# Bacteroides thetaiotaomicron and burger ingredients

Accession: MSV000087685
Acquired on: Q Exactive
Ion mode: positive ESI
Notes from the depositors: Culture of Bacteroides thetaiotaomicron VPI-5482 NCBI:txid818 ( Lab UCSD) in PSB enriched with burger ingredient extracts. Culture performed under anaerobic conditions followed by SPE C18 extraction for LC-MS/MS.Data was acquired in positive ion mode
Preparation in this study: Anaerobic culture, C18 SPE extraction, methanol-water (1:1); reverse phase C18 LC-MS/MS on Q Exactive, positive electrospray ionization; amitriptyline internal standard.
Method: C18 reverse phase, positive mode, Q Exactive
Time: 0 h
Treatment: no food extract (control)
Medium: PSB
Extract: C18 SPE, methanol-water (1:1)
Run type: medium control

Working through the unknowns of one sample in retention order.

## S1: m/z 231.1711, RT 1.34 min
55.0547	3
69.0702	4	C5H9+
72.0811	57	C4H10N+
84.0810	1
86.0966	100	C5H12N+
118.0862	2
120.0656	1
132.1021	3
185.1653	3
231.1709	11	C11H23N2O3+ (precursor)
Call: Tentatively H-Ile-Val-OH, CCC(C)C(N)C(=O)NC(C(=O)O)C(C)C or a related isomer (C11H22N2O3, [M+H]+). Class: Carboxylic acids and derivatives. Confidence 0.52.
Ranked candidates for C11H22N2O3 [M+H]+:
  H-Ile-Val-OH, CCC(C)C(N)C(=O)NC(C(=O)O)C(C)C 52%
  Leucylvaline, CC(C)CC(N)C(=O)NC(C(=O)O)C(C)C 6%
  something else 42%

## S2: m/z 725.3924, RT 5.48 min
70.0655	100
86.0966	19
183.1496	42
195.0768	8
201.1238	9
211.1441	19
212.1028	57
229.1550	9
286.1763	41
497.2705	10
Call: Fragments with one fitting formula: 86.0966 C5H12N+, 70.0655 C4H8N+.

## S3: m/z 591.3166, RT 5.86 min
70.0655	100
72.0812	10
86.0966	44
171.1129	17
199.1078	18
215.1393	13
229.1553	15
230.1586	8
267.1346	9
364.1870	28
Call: Fragments with one fitting formula: 86.0966 C5H12N+, 72.0812 C4H10N+, 70.0655 C4H8N+.

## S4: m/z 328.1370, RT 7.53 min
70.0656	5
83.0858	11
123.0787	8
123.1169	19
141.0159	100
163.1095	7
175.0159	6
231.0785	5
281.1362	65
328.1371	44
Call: Formula candidates: C13H23NNaO7+ 0.59. If right, neutral C13H23NO7, [M+Na]+. Assuming C13H23NNaO7+: main product ions: 163.1095 C9H16NaO+, 141.0159 C4H6NaO4+, 123.1169 C9H15+, 123.0787 C6H12NaO+, 83.0858 C6H11+, 70.0656 C4H8N+.

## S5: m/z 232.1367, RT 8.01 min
58.9955	12	C2H3S+
67.0547	24	C5H7+
69.0703	20	C5H9+
76.0219	13	C2H6NS+
87.0264	30	C4H7S+
109.1014	28	C8H13+
128.1436	82	C8H18N+
186.1313	30	C10H20NS+
215.1104	96	C11H19O2S+
232.1369	100	C11H22NO2S+ (precursor)
Call: Likely 2-heptyl-1,3-thiazolidine-4-carboxylic acid, CCCCCCCC1NC(C(=O)O)CS1 (C11H21NO2S, [M+H]+). Class: Carboxylic acids and derivatives. Confidence 0.71.
Ranked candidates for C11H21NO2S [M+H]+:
  2-heptyl-1,3-thiazolidine-4-carboxylic acid, CCCCCCCC1NC(C(=O)O)CS1 71%
  2-heptan-3-yl-1,3-thiazolidine-4-carboxylic acid, CCCCC(CC)C1NC(C(=O)O)CS1 3%
  something else 26%

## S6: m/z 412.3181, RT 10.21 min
86.0966	9	C5H12N+
98.0966	7	C6H12N+
142.1588	11	C9H20N+
154.1591	31	C10H20N+
210.2219	69	C14H28N+
253.2274	25	C15H29N2O+
267.2431	29	C16H31N2O+
295.2383	20	C17H31N2O2+
299.2332	100	C16H31N2O3+
412.3176	28	C22H42N3O4+ (precursor)
Call: Tentative composition C22H42N3O4+. Confidence 0.59.

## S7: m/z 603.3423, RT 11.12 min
97.1013	41	C7H13+
107.0855	14	C8H11+
125.0962	58	C8H13O+
135.0807	7	C9H11O+
153.0913	20	C9H13O2+
171.1017	22	C9H15O3+
189.1126	37	C9H17O4+
227.1280	100	C12H19O4+
397.2228	28	C21H33O7+
415.2330	33	C21H35O8+
Call: Tentative composition C30H51O12+.

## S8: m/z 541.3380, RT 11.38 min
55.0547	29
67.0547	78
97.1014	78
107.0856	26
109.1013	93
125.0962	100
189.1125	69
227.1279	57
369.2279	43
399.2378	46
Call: Formula candidates: C29H49O9+ 0.80. Assuming C29H49O9+: fragment formulas: 399.2378 C21H35O7+, 369.2279 C20H33O6+, 227.1279 C12H19O4+, 189.1125 C9H17O4+, 125.0962 C8H13O+, 109.1013 C8H13+, 107.0856 C8H11+, 97.1014 C7H13+, 67.0547 C5H7+, 55.0547 C4H7+.

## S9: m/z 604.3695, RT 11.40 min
67.0546	16	C5H7+
97.1013	32	C7H13+
109.1013	25	C8H13+
125.0963	48	C8H13O+
171.1016	16	C9H15O3+
189.1118	27	C9H17O4+
227.1281	100	C12H19O4+
397.2215	15	C21H33O7+
399.2381	36	C21H35O7+
415.2350	13	C21H35O8+
Call: Tentative composition C30H54NO11+.

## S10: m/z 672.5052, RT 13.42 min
67.0547	29	C5H7+
83.0858	21	C6H11+
97.1014	43	C7H13+
109.1015	48	C8H13+
125.0963	53	C8H13O+
189.1128	32	C9H17O4+
227.1280	100	C12H19O4+
399.2387	43	C21H35O7+
467.3745	17	C28H51O5+
483.3695	22	C28H51O6+
Call: Tentative composition C37H70NO9+.
